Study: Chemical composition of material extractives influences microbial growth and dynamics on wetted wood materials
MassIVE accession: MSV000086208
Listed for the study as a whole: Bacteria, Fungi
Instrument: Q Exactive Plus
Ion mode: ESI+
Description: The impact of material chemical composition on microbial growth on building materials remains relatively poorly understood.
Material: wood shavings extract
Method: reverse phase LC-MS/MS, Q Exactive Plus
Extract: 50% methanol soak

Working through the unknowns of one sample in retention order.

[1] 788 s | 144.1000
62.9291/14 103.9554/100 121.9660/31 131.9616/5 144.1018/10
Likely inorganic or metal-containing ion. Confidence 0.80.

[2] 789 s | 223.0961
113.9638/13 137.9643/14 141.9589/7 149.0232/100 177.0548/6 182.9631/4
[M+H]+ of C12H14O4; best candidate, uncertain: Diethyl phthalate, CCOC(=O)c1ccccc1C(=O)OCC. Class: Benzene and substituted derivatives. Confidence 0.57.
Fragment ions: 177.0548 C10H9O3+ | 149.0232 C8H5O3+
Chance of each structure for C12H14O4 [M+H]+: 0.57 Diethyl phthalate, CCOC(=O)c1ccccc1C(=O)OCC | 0.43 other

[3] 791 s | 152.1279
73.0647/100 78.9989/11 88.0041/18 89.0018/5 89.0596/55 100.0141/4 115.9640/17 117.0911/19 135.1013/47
[M+NH4]+ of C6H14O3; best candidate, uncertain: 2-(2-Ethoxyethoxy)ethanol, CCOCCOCCO. Confidence 0.57.
Fragment ions: 135.1013 C6H15O3+ | 117.0911 C6H13O2+ | 89.0596 C4H9O2+ | 73.0647 C4H9O+
Chance of each structure for C6H14O3 [M+NH4]+: 0.57 2-(2-Ethoxyethoxy)ethanol, CCOCCOCCO | 0.43 other

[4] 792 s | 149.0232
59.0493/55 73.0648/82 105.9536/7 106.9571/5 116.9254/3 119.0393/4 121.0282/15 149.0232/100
Best ion formula, uncertain: C8H5O3+. A better scan would help confirm this. Some main peaks are unassigned, so the spectrum may be mixed.

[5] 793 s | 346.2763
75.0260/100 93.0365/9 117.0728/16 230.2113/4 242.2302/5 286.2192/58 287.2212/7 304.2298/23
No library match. Tentative formulas, best first: C19H40NO2S+ 0.16. Losses from the precursor: C3H6 to 304.2298.

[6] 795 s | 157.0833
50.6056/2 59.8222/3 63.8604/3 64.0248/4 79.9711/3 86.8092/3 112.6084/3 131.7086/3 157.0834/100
Best ion formula, uncertain: C6H14NaO3+. Another ion of the same compound would help confirm this.

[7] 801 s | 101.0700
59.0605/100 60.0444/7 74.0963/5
C4H9N2O+; most likely C4H8N2O as [M+H]+. No structure assigned. A better scan would help confirm this. Confidence 0.90.
Fragment ions: 60.0444 C2H6NO+ | 59.0605 C2H7N2+

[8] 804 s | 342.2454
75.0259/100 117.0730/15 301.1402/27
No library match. Tentative formulas, best first: C19H36NO2S+ 0.67. Top candidate: [M+H]+ of C19H35NO2S. If C19H36NO2S+: assigned ions: 117.0730 C6H13S+, 75.0259 C3H7S+.

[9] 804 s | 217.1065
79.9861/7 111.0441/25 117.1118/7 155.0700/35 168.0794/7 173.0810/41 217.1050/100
[M+H]+ of C10H16O5; best candidate, uncertain: Lactone G (AA-DEG), O=C1CCCCC(=O)OCCOCCO1. Confidence 0.64.
Fragment ions: 217.1050 precursor | 173.0810 C8H13O4+ | 155.0700 C8H11O3+ | 111.0441 C6H7O2+
Chance of each structure: 0.64 Lactone G (AA-DEG), O=C1CCCCC(=O)OCCOCCO1 as [M+H]+ | 0.07 bis(2-hydroxyethyl) hexanedioate, O=C(CCCCC(=O)OCCO)OCCO as [M+H-H2O]+ | 0.06 6-[2-(2-hydroxyethoxy)ethoxy]-6-oxohexanoic acid, O=C(O)CCCCC(=O)OCCOCCO as [M+H-H2O]+ | 0.23 other

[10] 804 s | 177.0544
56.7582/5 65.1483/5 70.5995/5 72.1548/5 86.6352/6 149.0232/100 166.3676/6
Best ion formula, uncertain: C10H9O3+. A better scan would help confirm this. Confidence 0.87.
Fragment ions: 149.0232 C8H5O3+
Chance of each structure for C10H10O4 [M+H-H2O]+: 0.24 Monoethyl phthalate, CCOC(=O)c1ccccc1C(=O)O | 0.76 other

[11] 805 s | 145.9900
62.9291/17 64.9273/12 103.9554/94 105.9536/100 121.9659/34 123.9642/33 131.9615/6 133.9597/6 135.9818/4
Likely inorganic or metal-containing ion. Confidence 0.80.

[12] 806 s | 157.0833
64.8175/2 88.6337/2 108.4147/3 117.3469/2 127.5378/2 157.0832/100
Ion formula C6H14NaO3+; adduct and structure open. Another ion of the same compound would help confirm this.

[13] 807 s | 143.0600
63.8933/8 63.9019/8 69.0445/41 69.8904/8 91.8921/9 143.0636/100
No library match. Tentative formulas, best first: C9H7N2+ 0.46.

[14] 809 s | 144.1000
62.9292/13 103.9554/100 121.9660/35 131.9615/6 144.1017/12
Likely inorganic or metal-containing ion. Confidence 0.80.

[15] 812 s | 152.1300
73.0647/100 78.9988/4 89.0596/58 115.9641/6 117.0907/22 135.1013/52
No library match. No formula scored well.

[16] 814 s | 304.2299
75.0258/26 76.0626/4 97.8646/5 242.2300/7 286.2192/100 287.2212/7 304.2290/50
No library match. Tentative formulas, best first: C16H34NO2S+ 0.14. Losses from the precursor: H2O to 286.2192.

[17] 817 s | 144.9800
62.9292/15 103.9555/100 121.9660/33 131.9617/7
Likely inorganic or metal-containing ion. Confidence 0.80.

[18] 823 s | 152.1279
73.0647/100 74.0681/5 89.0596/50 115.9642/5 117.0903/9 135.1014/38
[M+NH4]+ of C6H14O3, probably 2-(2-Ethoxyethoxy)ethanol, CCOCCOCCO. Class: Organooxygen compounds. Confidence 0.80.
Fragment ions: 135.1014 C6H15O3+ | 117.0903 C6H13O2+ | 89.0596 C4H9O2+ | 73.0647 C4H9O+ (piece *CCOCC)
Chance of each structure for C6H14O3 [M+NH4]+: 0.80 2-(2-Ethoxyethoxy)ethanol, CCOCCOCCO | 0.20 other

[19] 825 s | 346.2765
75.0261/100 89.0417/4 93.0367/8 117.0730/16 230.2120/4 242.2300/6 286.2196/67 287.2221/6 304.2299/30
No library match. Tentative formulas, best first: C19H40NO2S+ 0.26. Losses from the precursor: C3H6 to 304.2299.

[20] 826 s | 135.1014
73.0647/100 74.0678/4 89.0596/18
[M+H]+ of C6H14O3, probably 2-(2-Ethoxyethoxy)ethanol, CCOCCOCCO. Class: Organooxygen compounds. Confidence 0.80.
Fragment ions: 89.0596 C4H9O2+ | 73.0647 C4H9O+ (piece *CCOCC)
Chance of each structure for C6H14O3 [M+H]+: 0.80 2-(2-Ethoxyethoxy)ethanol, CCOCCOCCO | 0.20 other

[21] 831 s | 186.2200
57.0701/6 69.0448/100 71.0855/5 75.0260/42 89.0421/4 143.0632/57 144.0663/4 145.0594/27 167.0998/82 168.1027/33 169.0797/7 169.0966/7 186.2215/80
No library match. No formula scored well. Fragments with one fitting formula: 71.0855 C5H11+, 57.0701 C4H9+.

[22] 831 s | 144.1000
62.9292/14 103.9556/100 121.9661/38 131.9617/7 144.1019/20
Likely inorganic or metal-containing ion. Confidence 0.80.

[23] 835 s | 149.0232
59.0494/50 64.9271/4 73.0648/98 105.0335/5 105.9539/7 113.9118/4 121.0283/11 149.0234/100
Ion formula C8H5O3+; adduct and structure open. A better scan would help confirm this. Some main peaks are unassigned, so the spectrum may be mixed.

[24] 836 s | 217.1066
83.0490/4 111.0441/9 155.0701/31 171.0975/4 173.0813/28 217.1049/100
[M+H]+ of C10H16O5; best candidate, uncertain: Lactone G (AA-DEG), O=C1CCCCC(=O)OCCOCCO1. A better scan would help confirm this. Confidence 0.58.
Fragment ions: 217.1049 precursor | 173.0813 C8H13O4+ | 155.0701 C8H11O3+ | 111.0441 C6H7O2+ | 83.0490 C5H7O+
Chance of each structure for C10H16O5 [M+H]+: 0.58 Lactone G (AA-DEG), O=C1CCCCC(=O)OCCOCCO1 | 0.42 other

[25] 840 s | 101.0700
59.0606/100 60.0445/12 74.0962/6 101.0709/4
C4H9N2O+; most likely C4H8N2O as [M+H]+. No structure assigned. A better scan would help confirm this. Confidence 0.91.
Fragment ions: 101.0709 precursor | 60.0445 C2H6NO+ | 59.0606 C2H7N2+
